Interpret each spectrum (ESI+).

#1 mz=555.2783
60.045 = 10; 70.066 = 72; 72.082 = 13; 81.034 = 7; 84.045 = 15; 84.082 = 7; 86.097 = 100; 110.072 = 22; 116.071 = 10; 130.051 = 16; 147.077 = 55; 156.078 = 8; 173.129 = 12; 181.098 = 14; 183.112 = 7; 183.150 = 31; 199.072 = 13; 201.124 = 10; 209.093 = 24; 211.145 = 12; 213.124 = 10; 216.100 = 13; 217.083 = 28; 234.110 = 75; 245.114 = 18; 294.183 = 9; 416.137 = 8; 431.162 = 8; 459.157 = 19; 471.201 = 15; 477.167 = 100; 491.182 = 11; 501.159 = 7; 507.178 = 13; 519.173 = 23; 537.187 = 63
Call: Fragments with one fitting formula: 156.078 C6H10N3O2+, 147.077 C5H11N2O3+, 130.051 C5H8NO3+, 116.071 C5H10NO2+, 110.072 C5H8N3+, 86.097 C5H12N+, 84.082 C5H10N+, 84.045 C4H6NO+, 72.082 C4H10N+, 70.066 C4H8N+, 60.045 C2H6NO+. Possible markers: 110.072 (histidine immonium), 86.097 (leucine or isoleucine immonium), 84.045 (glutamate or glutamine fragment). Observed at 397 s.

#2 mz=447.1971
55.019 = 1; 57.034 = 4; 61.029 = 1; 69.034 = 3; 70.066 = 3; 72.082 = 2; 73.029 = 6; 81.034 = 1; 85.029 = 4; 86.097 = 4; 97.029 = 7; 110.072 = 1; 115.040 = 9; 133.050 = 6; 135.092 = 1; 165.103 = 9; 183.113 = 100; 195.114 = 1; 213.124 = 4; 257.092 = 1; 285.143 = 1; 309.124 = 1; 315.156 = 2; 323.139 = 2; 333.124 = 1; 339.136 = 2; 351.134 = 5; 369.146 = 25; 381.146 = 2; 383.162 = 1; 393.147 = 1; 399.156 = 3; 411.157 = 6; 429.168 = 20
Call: Fragments with one fitting formula: 165.103 C9H13N2O+, 115.040 C5H7O3+, 97.029 C5H5O2+, 73.029 C3H5O2+. Observed at 398 s.

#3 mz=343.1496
70.066 = 72 [C4H8N+]; 72.082 = 19 [C4H10N+]; 73.029 = 12 [C3H5O2+]; 81.034 = 11 [C5H5O+]; 84.045 = 8 [C4H6NO+]; 84.082 = 11 [C5H10N+]; 85.029 = 8 [C4H5O2+]; 86.097 = 32 [C5H12N+]; 89.043 = 100; 97.029 = 12 [C5H5O2+]; 102.056 = 13 [C4H8NO2+]; 110.072 = 16; 112.076 = 9 [C6H10NO+]; 116.071 = 30 [C5H10NO2+]; 130.087 = 11 [C6H12NO2+]; 140.071 = 18 [C7H10NO2+]; 142.050 = 9 [C6H8NO3+]; 144.102 = 14 [C7H14NO2+]; 150.092 = 10 [C9H12NO+]; 152.071 = 10 [C8H10NO2+]; 163.088 = 17 [C9H11N2O+]; 165.103 = 11 [C9H13N2O+]; 173.092 = 11 [C7H13N2O3+]; 177.055 = 8 [C10H9O3+]; 181.050 = 20 [C9H9O4+]; 181.098 = 9 [C9H13N2O2+]; 183.150 = 8 [C10H19N2O+]; 193.098 = 26 [C10H13N2O2+]; 195.113 = 9 [C10H15N2O2+]; 198.073 = 11; 198.096 = 13; 200.143 = 10; 211.109 = 17 [C10H15N2O3+]; 211.145 = 41 [C11H19N2O2+]; 213.123 = 8; 325.143 = 12
Call: Composition C15H23N2O7+; not identified further. Another ion of the same compound would help confirm this. Observed at 399 s.

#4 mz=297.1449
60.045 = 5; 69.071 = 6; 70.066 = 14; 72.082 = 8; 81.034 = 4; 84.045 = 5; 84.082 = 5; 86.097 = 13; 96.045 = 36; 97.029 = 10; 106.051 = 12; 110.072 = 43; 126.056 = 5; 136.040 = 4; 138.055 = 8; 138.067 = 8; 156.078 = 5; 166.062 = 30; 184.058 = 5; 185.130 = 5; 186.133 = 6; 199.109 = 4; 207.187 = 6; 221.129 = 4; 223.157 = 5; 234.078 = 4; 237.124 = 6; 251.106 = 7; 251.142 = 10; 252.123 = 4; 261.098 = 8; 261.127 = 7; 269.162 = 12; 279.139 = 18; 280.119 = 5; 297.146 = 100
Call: Composition C14H21N2O5+; not identified further. This scan alone may not settle the call. Observed at 398 s.

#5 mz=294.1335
70.066 = 39 [C4H8N+]; 72.082 = 8 [C4H10N+]; 84.045 = 56 [C4H6NO+]; 84.082 = 13 [C5H10N+]; 85.049 = 17; 86.097 = 35 [C5H12N+]; 96.045 = 9 [C5H6NO+]; 97.029 = 7 [C5H5O2+]; 98.061 = 13 [C5H8NO+]; 107.050 = 7 [C7H7O+]; 110.072 = 12; 114.056 = 9 [C5H8NO2+]; 116.071 = 9 [C5H10NO2+]; 120.081 = 23 [C8H10N+]; 136.076 = 69 [C8H10NO+]; 137.080 = 74; 147.092 = 11; 150.078 = 11 [C5H12NO4+]; 161.060 = 66 [C10H9O2+]; 163.039 = 14 [C9H7O3+]; 165.055 = 28 [C9H9O3+]; 166.059 = 36; 166.086 = 31 [C9H12NO2+]; 182.082 = 61 [C9H12NO3+]; 183.085 = 100; 197.116 = 12; 203.091 = 12; 205.074 = 15 [C11H11NO3+•]; 218.082 = 7 [C12H12NO3+ loss of C3H8O2]; 231.113 = 18; 247.109 = 9; 248.113 = 87; 258.113 = 46 [C15H16NO3+ loss of 2 H2O]; 276.087 = 12; 276.130 = 34; 277.119 = 8
Call: C15H20NO5+; most likely C15H19NO5 as [M+H]+. No structure assigned. Observed at 398 s.

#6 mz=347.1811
70.066 = 39 [C4H8N+]; 72.082 = 35 [C4H10N+]; 81.034 = 18 [C5H5O+]; 84.081 = 20 [C5H10N+]; 86.097 = 46 [C5H12N+]; 97.029 = 14 [C5H5O2+]; 102.056 = 29 [C4H8NO2+]; 110.072 = 14; 111.045 = 13 [C6H7O2+]; 122.061 = 17 [C7H8NO+]; 132.103 = 32 [C6H14NO2+]; 154.087 = 22 [C8H12NO2+]; 155.082 = 18 [C7H11N2O2+]; 170.082 = 21 [C8H12NO3+]; 178.087 = 13 [C10H12NO2+]; 183.150 = 16 [C10H19N2O+]; 188.092 = 35 [C8H14NO4+]; 189.035 = 13; 201.124 = 14 [C9H17N2O3+]; 202.127 = 14; 203.140 = 18 [C9H19N2O3+]; 204.045 = 31; 210.113 = 19 [C11H16NO3+]; 211.145 = 64 [C11H19N2O2+]; 225.096 = 13; 230.140 = 18 [C11H20NO4+]; 232.109 = 15; 235.145 = 24 [C13H19N2O2+]; 260.128 = 15; 281.151 = 100 [C14H21N2O4+ loss of CH6O3]; 302.151 = 32; 303.173 = 15; 311.164 = 20; 329.115 = 26; 329.163 = 29; 330.153 = 13
Call: Best ion formula, uncertain: C15H27N2O7+. Another ion of the same compound would help confirm this. Observed at 397 s.

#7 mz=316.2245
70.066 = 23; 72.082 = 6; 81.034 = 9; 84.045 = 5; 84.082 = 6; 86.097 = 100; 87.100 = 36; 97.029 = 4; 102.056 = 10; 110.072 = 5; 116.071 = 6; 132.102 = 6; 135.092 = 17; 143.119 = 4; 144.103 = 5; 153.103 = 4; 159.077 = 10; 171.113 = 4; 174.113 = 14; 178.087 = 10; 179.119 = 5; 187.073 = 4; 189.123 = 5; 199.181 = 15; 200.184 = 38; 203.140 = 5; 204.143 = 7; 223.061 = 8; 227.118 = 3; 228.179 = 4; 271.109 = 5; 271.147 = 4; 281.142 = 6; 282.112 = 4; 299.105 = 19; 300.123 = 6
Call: Fragments with one fitting formula: 174.113 C8H16NO3+, 159.077 C6H11N2O3+, 144.103 C7H14NO2+, 132.102 C6H14NO2+, 116.071 C5H10NO2+, 110.072 C5H8N3+, 102.056 C4H8NO2+, 86.097 C5H12N+, 84.082 C5H10N+, 81.034 C5H5O+, 72.082 C4H10N+, 70.066 C4H8N+. Possible markers: 86.097 (leucine or isoleucine immonium), 70.066 (proline immonium). Observed at 398 s.

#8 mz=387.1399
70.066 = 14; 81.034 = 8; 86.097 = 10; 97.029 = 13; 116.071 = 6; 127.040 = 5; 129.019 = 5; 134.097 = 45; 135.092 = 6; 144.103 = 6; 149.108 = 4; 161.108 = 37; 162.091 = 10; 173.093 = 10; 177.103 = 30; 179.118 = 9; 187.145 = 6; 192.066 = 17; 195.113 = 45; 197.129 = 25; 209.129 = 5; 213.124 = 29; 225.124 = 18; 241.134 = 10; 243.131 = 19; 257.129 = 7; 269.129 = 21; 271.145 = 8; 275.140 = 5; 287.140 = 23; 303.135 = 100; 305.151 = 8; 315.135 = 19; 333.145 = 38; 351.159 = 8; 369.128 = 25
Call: Fragments with one fitting formula: 173.093 C7H13N2O3+, 161.108 C10H13N2+, 144.103 C7H14NO2+, 135.092 C8H11N2+, 134.097 C9H12N+, 116.071 C5H10NO2+, 97.029 C5H5O2+, 86.097 C5H12N+, 81.034 C5H5O+, 70.066 C4H8N+. Observed at 398 s.

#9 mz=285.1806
70.066 = 36 [C4H8N+]; 72.082 = 5 [C4H10N+]; 84.081 = 7 [C5H10N+]; 86.061 = 4 [C4H8NO+]; 86.097 = 16 [C5H12N+]; 98.061 = 9 [C5H8NO+]; 110.061 = 6 [C6H8NO+]; 110.072 = 3; 116.071 = 7 [C5H10NO2+]; 125.024 = 4; 126.092 = 100 [C7H12NO+]; 128.108 = 12 [C7H14NO+]; 135.092 = 12 [C8H11N2+]; 140.108 = 24 [C8H14NO+]; 144.102 = 16 [C7H14NO2+]; 149.108 = 3; 152.107 = 4; 153.103 = 25 [C8H13N2O+]; 154.087 = 7 [C8H12NO2+]; 154.123 = 4; 158.118 = 8 [C8H16NO2+]; 168.066 = 4 [C8H10NO3+]; 172.098 = 5 [C8H14NO3+]; 175.019 = 7; 177.103 = 23; 183.150 = 12 [C10H19N2O+]; 195.113 = 27 [C10H15N2O2+ loss of C4H10O2]; 207.113 = 4 [C11H15N2O2+ loss of C3H10O2]; 213.123 = 4; 223.109 = 4 [C11H15N2O3+ loss of C3H10O]; 237.133 = 4; 239.142 = 4; 239.176 = 26 [C13H23N2O2+ loss of CH2O2]; 241.119 = 13 [C11H17N2O4+ loss of C3H8]; 267.140 = 31; 285.184 = 47 [precursor]
Call: C14H25N2O4+; most likely C14H24N2O4 as [M+H]+. No structure assigned. Observed at 399 s.

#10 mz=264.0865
66.029 = 2; 70.066 = 4 [C4H8N+]; 72.081 = 1; 74.025 = 2; 81.034 = 3; 84.045 = 2; 84.082 = 2; 86.097 = 5; 96.045 = 2; 97.029 = 1; 110.072 = 2; 120.081 = 2; 121.065 = 2; 128.071 = 3; 142.087 = 4; 149.060 = 4; 152.071 = 2; 176.071 = 2; 177.055 = 1; 190.087 = 1; 198.133 = 6; 204.066 = 1; 204.102 = 1; 205.112 = 2; 216.103 = 2; 218.082 = 100 [C12H12NO3+ loss of CH2O2]; 218.116 = 6; 219.085 = 3; 228.103 = 22; 236.056 = 1; 236.093 = 5 [C12H14NO4+ loss of CO]; 246.078 = 4; 246.113 = 26; 246.161 = 3; 247.096 = 3; 264.088 = 19 [precursor]
Call: Best ion formula, uncertain: C13H14NO5+. Observed at 398 s.

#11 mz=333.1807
70.066 = 5 [C4H8N+]; 72.082 = 3 [C4H10N+]; 81.034 = 2; 84.045 = 2; 84.081 = 3 [C5H10N+]; 86.097 = 5 [C5H12N+]; 95.050 = 2; 98.061 = 4 [C5H8NO+]; 102.056 = 2; 105.071 = 73 [C8H9+]; 106.074 = 2; 108.045 = 3; 110.072 = 2; 111.045 = 3 [C6H7O2+]; 130.050 = 3; 130.087 = 3; 132.081 = 2; 134.097 = 14 [C9H12N+]; 151.087 = 6 [C8H11N2O+]; 161.108 = 6 [C10H13N2+]; 162.091 = 2; 178.087 = 3 [C10H12NO2+]; 188.129 = 7 [C9H18NO3+]; 193.098 = 3 [C10H13N2O2+]; 194.082 = 2; 208.096 = 2; 241.134 = 5 [C15H17N2O+ loss of C3H8O3]; 243.150 = 7 [C15H19N2O+ loss of C3H6O3]; 259.109 = 5 [C14H15N2O3+ loss of C4H10O]; 269.128 = 6; 271.145 = 6 [C16H19N2O2+ loss of C2H6O2]; 287.105 = 2; 287.142 = 5; 315.137 = 4; 317.150 = 9 [C17H21N2O4+ loss of CH4]; 333.183 = 100 [precursor]
Call: Best ion formula, uncertain: C18H25N2O4+. Observed at 398 s.

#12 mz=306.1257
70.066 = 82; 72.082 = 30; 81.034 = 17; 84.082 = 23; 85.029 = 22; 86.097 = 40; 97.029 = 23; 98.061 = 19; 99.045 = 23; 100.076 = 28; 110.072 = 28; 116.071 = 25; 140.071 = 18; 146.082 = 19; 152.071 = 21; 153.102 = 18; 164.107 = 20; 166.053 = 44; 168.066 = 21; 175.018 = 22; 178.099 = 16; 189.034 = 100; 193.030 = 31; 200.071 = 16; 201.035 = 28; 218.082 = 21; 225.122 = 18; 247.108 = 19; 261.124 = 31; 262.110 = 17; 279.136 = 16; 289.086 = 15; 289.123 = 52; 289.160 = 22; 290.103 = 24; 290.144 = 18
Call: Fragments with one fitting formula: 140.071 C7H10NO2+, 116.071 C5H10NO2+, 110.072 C5H8N3+, 100.076 C5H10NO+, 99.045 C5H7O2+, 98.061 C5H8NO+, 97.029 C5H5O2+, 86.097 C5H12N+, 85.029 C4H5O2+, 84.082 C5H10N+, 81.034 C5H5O+, 72.082 C4H10N+, 70.066 C4H8N+. Possible markers: 110.072 (histidine immonium), 86.097 (leucine or isoleucine immonium), 84.082 (lysine or pipecolate immonium). Observed at 399 s.

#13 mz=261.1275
56.050 = 1; 70.066 = 2; 72.082 = 1; 74.061 = 1; 81.034 = 1; 84.045 = 7 [C4H6NO+]; 86.097 = 33 [C5H12N+]; 101.072 = 1; 102.056 = 5 [C4H8NO2+]; 130.050 = 4 [C5H8NO3+]; 132.102 = 22 [C6H14NO2+]; 141.103 = 3; 144.102 = 3; 150.059 = 1; 167.082 = 2; 169.134 = 6 [C9H17N2O+ loss of C2H4O2S]; 175.019 = 1; 190.030 = 1; 197.129 = 100 [C10H17N2O2+ loss of CH4OS]; 198.113 = 5 [C10H16NO3+ loss of CH5NS]; 198.132 = 5; 215.140 = 6 [C10H19N2O3+ loss of CH2S]; 234.077 = 1; 243.114 = 1; 244.120 = 4; 261.124 = 18
Call: C11H21N2O3S+; most likely C11H20N2O3S as [M+H]+. No structure assigned. Observed at 397 s.

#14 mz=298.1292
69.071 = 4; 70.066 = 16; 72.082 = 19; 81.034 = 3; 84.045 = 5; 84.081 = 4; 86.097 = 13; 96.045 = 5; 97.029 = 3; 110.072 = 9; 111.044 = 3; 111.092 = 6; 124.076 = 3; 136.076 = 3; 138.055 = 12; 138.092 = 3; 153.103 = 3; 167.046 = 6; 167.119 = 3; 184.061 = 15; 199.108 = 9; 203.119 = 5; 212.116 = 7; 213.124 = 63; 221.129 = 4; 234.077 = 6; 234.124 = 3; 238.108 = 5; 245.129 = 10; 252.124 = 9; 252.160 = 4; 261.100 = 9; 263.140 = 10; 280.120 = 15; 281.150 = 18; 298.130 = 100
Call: Best ion formula, uncertain: C14H20NO6+. Observed at 397 s.

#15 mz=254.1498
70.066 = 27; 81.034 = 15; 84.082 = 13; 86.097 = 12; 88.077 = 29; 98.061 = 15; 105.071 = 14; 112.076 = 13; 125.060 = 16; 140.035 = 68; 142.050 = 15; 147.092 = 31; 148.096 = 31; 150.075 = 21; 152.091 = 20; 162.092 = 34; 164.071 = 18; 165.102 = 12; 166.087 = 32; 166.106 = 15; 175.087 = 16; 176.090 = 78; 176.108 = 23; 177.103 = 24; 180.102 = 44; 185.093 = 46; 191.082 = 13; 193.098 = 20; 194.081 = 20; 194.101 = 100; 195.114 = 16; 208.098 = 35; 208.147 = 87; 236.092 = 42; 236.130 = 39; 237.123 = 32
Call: Precursor loses NH3 to 237.123. Fragments with one fitting formula: 147.092 C9H11N2+, 142.050 C6H8NO3+, 140.035 C6H6NO3+, 125.060 C7H9O2+, 112.076 C6H10NO+, 105.071 C8H9+, 98.061 C5H8NO+, 88.077 C4H10NO+, 86.097 C5H12N+, 84.082 C5H10N+, 81.034 C5H5O+, 70.066 C4H8N+. Possible markers: 70.066 (proline immonium). Observed at 398 s.

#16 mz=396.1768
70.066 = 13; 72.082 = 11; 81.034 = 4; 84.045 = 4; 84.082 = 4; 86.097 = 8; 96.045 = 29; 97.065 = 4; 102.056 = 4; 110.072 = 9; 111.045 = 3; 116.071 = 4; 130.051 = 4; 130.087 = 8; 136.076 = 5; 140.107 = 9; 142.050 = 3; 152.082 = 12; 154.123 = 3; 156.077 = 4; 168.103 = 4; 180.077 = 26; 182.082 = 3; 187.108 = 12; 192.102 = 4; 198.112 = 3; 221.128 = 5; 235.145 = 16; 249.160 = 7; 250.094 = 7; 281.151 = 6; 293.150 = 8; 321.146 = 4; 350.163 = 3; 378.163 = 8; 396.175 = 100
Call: Candidate ion formulas, none certain: C18H26N3O7+ (score 0.87, explains 92%). Top candidate: [M+H]+ of C18H25N3O7. Under C18H26N3O7+: main product ions: 321.146 C16H21N2O5+, 293.150 C15H21N2O4+, 281.151 C14H21N2O4+, 250.094 C9H16NO7+, 249.160 C14H21N2O2+, 235.145 C13H19N2O2+, 187.108 C8H15N2O3+, 180.077 C8H10N3O2+, 168.103 C9H14NO2+, 156.077 C6H10N3O2+, 154.123 C9H16NO+, 152.082 C7H10N3O+, 142.050 C6H8NO3+, 140.107 C8H14NO+, 136.076 C8H10NO+, 130.087 C6H12NO2+, 130.051 C5H8NO3+, 116.071 C5H10NO2+, 111.045 C6H7O2+, 110.072 C5H8N3+, 102.056 C4H8NO2+, 97.065 C6H9O+, 96.045 C5H6NO+, 86.097 C5H12N+, 84.082 C5H10N+, 84.045 C4H6NO+, 81.034 C5H5O+, 72.082 C4H10N+, 70.066 C4H8N+. Precursor loses C2H5NO2 to 321.146. Observed at 398 s.

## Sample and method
Source given for the study: cereal vinegar sediment (food)
Mass spectrometer: Q Exactive HF-X
Preparation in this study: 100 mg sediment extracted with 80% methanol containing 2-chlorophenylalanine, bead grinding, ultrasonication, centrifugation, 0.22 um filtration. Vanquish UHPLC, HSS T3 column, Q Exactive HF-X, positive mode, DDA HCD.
Extract: 80% methanol
Method: positive mode, HSS T3, Q Exactive HF-X
Material: cereal vinegar sediment
Data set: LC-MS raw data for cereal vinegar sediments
Tags: cereal vinegar sediment, LC-MS
